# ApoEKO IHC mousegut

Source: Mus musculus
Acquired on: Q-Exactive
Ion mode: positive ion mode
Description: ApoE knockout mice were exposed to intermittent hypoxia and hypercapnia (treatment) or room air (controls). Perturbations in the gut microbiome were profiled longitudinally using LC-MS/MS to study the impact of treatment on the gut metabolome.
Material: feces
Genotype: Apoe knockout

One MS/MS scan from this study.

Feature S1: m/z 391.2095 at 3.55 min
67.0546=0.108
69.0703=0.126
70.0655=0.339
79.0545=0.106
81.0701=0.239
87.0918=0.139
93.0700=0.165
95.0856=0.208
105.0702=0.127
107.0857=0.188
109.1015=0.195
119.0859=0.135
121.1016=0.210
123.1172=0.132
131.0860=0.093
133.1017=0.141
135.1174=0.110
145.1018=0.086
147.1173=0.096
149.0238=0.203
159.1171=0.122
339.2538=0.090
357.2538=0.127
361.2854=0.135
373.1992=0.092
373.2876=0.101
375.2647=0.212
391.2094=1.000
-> Precursor loses H2O to 373.1992. Small ions: 159.1171 C12H15+, 147.1173 C11H15+, 145.1018 C11H13+, 135.1174 C10H15+, 133.1017 C10H13+, 131.0860 C10H11+, 123.1172 C9H15+, 121.1016 C9H13+, 119.0859 C9H11+, 109.1015 C8H13+, 107.0857 C8H11+, 105.0702 C8H9+, 95.0856 C7H11+, 93.0700 C7H9+, 87.0918 C4H11N2+, 81.0701 C6H9+, 79.0545 C6H7+, 70.0655 C4H8N+, 69.0703 C5H9+, 67.0546 C5H7+. Often a marker: 70.0655 (proline immonium); isomers are possible. No formula scored well. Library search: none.
